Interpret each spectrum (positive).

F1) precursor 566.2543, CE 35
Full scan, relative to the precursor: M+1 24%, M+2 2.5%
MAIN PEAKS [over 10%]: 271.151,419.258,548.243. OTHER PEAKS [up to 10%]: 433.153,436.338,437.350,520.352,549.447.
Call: Losses from the precursor: H2O to 548.243. Ranked ion formulas (unconfirmed): C30H41NNaO6S+ (47% of fragment height). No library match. Eluted at 59.9 min.

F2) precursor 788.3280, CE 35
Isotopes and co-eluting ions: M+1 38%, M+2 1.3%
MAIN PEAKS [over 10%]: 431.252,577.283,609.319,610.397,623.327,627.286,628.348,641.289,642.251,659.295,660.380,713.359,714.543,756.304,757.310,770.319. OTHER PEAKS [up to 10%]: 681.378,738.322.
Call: Losses from the precursor: H2O to 770.319, CH4O to 756.304. No confident formula. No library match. Eluted at 60.6 min.

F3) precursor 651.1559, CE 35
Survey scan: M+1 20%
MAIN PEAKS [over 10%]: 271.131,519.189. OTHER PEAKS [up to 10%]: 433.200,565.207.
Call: Ranked ion formulas (unconfirmed): C21H37N2O17P2+ (84% of fragment height); C24H38NaO15P2+ (84% of fragment height). If right, neutral C21H36N2O17P2, [M+H]+. If C21H37N2O17P2+: fragment formulas: 519.189 C18H37N2O11P2+, 433.200 C20H34O8P+, 271.131 C10H24O6P+. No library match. Eluted at 60.8 min.

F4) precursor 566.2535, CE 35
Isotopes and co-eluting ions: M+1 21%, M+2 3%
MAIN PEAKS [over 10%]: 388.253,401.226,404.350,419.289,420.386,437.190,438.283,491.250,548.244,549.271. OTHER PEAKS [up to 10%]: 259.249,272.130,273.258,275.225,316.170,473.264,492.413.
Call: Losses from the precursor: H2O to 548.244. Ranked ion formulas (unconfirmed): C27H40N3O8S+ (76% of fragment height). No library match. Eluted at 61.2 min.

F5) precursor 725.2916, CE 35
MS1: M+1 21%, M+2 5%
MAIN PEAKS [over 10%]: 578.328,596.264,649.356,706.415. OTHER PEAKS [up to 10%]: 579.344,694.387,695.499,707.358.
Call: Ranked ion formulas (unconfirmed): C38H49N2O8S2+ (56% of fragment height). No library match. Eluted at 61.3 min.

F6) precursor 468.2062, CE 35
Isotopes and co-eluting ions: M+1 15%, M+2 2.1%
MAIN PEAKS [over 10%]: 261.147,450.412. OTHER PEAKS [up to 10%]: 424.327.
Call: No confident formula. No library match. Eluted at 61.7 min.

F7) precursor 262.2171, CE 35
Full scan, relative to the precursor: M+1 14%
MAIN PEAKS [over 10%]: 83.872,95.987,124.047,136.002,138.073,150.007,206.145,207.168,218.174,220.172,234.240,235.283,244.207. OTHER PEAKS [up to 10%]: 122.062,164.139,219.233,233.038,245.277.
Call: Losses from the precursor: H2O to 244.207. No confident formula. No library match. Eluted at 62.4 min.

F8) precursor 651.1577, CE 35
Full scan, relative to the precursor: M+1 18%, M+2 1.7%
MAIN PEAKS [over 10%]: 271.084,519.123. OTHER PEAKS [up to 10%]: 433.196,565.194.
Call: Ranked ion formulas (unconfirmed): C37H26F3N2O4S+ (89% of fragment height). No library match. Eluted at 62.9 min.

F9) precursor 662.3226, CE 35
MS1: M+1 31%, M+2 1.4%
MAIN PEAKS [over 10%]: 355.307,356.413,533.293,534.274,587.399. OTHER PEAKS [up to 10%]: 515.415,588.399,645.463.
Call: Ranked ion formulas (unconfirmed): C40H44N3O6+ (57% of fragment height). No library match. Eluted at 63.3 min.

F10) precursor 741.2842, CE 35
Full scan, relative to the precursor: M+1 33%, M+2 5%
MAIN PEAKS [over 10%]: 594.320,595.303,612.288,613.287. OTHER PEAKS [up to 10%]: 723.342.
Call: Ranked ion formulas (unconfirmed): C41H45N2O9S+ (83% of fragment height). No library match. Eluted at 63.3 min.

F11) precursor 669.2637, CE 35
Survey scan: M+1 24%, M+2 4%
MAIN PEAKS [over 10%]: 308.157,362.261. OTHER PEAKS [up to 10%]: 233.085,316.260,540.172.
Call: Ranked ion formulas (unconfirmed): C26H45N4O14S+ (64% of fragment height). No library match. Eluted at 63.8 min.

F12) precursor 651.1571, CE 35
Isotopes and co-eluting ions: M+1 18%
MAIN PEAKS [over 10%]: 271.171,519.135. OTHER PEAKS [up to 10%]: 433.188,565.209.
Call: Ranked ion formulas (unconfirmed): C21H37N2O17P2+ (78% of fragment height). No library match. Eluted at 63.8 min.

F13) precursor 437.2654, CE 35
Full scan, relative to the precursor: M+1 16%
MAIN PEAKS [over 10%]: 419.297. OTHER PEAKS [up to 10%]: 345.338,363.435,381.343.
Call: Best ion formula, uncertain: C21H42O7P+. Some main peaks are unassigned, so the spectrum may be mixed. Eluted at 63.9 min.

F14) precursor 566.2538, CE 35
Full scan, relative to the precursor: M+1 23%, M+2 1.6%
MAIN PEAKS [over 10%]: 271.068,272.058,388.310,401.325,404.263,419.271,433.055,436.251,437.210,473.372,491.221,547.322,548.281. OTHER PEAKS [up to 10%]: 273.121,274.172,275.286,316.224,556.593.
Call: Losses from the precursor: C2H5NO2 to 491.221, C5H7NO3 to 437.210. No confident formula. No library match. Eluted at 64.0 min.

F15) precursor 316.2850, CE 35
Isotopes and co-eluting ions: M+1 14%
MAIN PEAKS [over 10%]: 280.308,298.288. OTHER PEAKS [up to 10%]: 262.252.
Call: Best ion formula, uncertain: C18H38NO3+. This scan alone may not settle the call. Some main peaks are unassigned, so the spectrum may be mixed. Eluted at 64.4 min.

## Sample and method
Listed for the study as a whole: Petroselinum crispum, blank sample
Instrument: LTQ-FT (Thermo Fisher Scientific)
Sample metadata: tissue: root; treatment: cultivation shelf grown; organism: Petroselinum crispum
Data set: LC-MS analysis of parsley
Accession: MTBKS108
